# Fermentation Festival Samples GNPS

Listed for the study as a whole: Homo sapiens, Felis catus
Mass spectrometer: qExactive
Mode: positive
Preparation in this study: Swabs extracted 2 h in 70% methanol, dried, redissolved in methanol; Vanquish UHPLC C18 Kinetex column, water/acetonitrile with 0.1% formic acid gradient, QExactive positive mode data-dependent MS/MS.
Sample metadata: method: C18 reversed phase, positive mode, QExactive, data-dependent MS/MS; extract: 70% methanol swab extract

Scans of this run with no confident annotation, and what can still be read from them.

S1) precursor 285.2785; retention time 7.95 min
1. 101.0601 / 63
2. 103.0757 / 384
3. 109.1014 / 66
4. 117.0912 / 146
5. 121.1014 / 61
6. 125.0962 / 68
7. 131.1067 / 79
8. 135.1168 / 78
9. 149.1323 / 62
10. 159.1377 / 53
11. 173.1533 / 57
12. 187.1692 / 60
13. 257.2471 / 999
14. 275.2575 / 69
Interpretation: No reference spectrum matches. No confident formula. Fragments with one fitting formula: 173.1533 C10H21O2+, 159.1377 C9H19O2+, 131.1067 C7H15O2+, 117.0912 C6H13O2+, 103.0757 C5H11O2+, 101.0601 C5H9O2+.

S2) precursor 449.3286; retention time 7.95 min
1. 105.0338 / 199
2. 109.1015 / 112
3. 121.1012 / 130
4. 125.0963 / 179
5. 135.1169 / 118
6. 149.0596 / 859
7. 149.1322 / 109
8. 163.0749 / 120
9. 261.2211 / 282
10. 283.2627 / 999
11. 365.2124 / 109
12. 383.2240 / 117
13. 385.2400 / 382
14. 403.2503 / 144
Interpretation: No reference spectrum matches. No confident formula. Fragments with one fitting formula: 149.1322 C11H17+, 135.1169 C10H15+, 125.0963 C8H13O+, 109.1015 C8H13+.

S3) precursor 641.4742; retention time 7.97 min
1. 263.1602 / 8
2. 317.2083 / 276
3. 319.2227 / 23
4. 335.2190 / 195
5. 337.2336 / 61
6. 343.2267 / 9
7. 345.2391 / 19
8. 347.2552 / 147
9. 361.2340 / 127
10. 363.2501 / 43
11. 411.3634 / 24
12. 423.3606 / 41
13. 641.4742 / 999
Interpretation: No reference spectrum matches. No confident formula.

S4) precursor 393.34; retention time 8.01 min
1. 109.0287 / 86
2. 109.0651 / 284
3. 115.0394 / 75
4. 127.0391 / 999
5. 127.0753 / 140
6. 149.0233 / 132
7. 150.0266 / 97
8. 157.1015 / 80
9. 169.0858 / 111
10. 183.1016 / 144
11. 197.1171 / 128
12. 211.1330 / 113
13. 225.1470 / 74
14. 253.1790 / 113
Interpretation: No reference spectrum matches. No confident formula. Fragments with one fitting formula: 157.1015 C12H13+, 127.0753 C7H11O2+, 127.0391 C6H7O3+, 115.0394 C5H7O3+, 109.0651 C7H9O+, 109.0287 C6H5O2+.

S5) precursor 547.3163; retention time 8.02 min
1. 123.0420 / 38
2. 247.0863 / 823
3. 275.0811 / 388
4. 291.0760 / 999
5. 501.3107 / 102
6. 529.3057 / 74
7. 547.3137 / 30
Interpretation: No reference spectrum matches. No confident formula.

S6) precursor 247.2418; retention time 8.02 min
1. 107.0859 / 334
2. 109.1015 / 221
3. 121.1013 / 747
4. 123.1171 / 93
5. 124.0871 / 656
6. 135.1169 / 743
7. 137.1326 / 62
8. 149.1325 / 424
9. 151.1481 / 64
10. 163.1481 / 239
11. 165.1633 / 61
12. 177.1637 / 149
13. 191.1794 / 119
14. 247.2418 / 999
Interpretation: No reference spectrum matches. No confident formula. Fragments with one fitting formula: 165.1633 C12H21+, 163.1481 C12H19+, 151.1481 C11H19+, 149.1325 C11H17+, 137.1326 C10H17+, 135.1169 C10H15+, 123.1171 C9H15+, 109.1015 C8H13+, 107.0859 C8H11+.

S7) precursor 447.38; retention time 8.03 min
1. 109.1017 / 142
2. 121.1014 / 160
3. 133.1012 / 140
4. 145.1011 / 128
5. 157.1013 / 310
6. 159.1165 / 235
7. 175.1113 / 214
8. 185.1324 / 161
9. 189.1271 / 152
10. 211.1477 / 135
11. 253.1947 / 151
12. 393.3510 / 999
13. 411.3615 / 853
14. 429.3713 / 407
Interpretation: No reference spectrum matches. No confident formula. Fragments with one fitting formula: 159.1165 C12H15+, 157.1013 C12H13+, 145.1011 C11H13+, 133.1012 C10H13+, 109.1017 C8H13+.

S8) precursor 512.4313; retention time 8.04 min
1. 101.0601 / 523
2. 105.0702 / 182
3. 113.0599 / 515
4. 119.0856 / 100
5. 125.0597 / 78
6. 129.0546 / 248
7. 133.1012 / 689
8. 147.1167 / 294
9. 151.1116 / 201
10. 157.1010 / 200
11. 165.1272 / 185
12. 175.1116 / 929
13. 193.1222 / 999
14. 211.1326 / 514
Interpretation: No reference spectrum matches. No confident formula. Fragments with one fitting formula: 165.1272 C11H17O+, 157.1010 C12H13+, 151.1116 C10H15O+, 147.1167 C11H15+, 133.1012 C10H13+, 129.0546 C6H9O3+, 125.0597 C7H9O2+, 119.0856 C9H11+, 113.0599 C6H9O2+, 105.0702 C8H9+, 101.0601 C5H9O2+.

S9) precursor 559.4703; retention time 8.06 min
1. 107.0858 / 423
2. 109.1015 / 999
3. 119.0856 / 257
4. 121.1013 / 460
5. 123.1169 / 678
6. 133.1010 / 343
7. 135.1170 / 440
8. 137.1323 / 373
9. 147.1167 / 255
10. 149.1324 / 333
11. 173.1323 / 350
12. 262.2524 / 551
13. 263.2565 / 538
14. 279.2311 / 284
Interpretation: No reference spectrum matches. No confident formula. Fragments with one fitting formula: 173.1323 C13H17+, 149.1324 C11H17+, 147.1167 C11H15+, 137.1323 C10H17+, 135.1170 C10H15+, 133.1010 C10H13+, 123.1169 C9H15+, 119.0856 C9H11+, 109.1015 C8H13+, 107.0858 C8H11+.

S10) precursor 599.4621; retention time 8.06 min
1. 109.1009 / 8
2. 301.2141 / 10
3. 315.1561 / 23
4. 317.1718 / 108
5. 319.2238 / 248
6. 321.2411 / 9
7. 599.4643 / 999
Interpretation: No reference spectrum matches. No confident formula.

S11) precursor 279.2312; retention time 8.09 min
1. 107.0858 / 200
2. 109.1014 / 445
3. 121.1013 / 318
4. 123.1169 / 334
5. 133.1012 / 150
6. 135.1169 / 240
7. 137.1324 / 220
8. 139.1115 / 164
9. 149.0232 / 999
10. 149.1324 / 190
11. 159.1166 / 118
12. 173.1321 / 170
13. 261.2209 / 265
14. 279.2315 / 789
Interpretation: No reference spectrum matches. No confident formula. Fragments with one fitting formula: 149.1324 C11H17+, 139.1115 C9H15O+, 137.1324 C10H17+, 135.1169 C10H15+, 133.1012 C10H13+, 123.1169 C9H15+, 109.1014 C8H13+, 107.0858 C8H11+.

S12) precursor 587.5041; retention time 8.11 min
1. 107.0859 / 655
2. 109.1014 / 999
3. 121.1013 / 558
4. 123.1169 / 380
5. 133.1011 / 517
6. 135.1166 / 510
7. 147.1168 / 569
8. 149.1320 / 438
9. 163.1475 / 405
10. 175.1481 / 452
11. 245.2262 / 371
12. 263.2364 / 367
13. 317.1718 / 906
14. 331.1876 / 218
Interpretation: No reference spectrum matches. No confident formula. Fragments with one fitting formula: 163.1475 C12H19+, 149.1320 C11H17+, 147.1168 C11H15+, 135.1166 C10H15+, 133.1011 C10H13+, 123.1169 C9H15+, 109.1014 C8H13+, 107.0859 C8H11+.

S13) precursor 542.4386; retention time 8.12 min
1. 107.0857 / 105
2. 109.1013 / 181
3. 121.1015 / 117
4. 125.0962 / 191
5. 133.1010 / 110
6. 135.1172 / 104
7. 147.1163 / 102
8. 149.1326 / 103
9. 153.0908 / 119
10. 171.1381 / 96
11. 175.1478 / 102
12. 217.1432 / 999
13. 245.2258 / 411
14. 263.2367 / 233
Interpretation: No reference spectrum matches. No confident formula. Fragments with one fitting formula: 171.1381 C10H19O2+, 149.1326 C11H17+, 147.1163 C11H15+, 135.1172 C10H15+, 133.1010 C10H13+, 125.0962 C8H13O+, 109.1013 C8H13+, 107.0857 C8H11+.

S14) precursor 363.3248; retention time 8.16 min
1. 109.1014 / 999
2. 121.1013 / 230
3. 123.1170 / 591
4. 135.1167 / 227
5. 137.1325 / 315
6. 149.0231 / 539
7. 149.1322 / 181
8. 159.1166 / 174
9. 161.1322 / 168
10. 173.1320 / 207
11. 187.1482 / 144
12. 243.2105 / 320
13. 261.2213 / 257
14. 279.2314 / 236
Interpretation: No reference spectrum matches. No confident formula. Fragments with one fitting formula: 161.1322 C12H17+, 159.1166 C12H15+, 149.1322 C11H17+, 137.1325 C10H17+, 135.1167 C10H15+, 123.1170 C9H15+, 109.1014 C8H13+.

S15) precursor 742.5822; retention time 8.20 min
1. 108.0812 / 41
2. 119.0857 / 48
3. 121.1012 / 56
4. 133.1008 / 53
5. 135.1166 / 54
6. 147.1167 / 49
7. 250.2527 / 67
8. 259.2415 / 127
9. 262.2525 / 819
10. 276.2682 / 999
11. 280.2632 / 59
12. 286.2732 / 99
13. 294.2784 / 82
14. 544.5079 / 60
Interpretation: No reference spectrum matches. No confident formula. Fragments with one fitting formula: 135.1166 C10H15+, 133.1008 C10H13+.
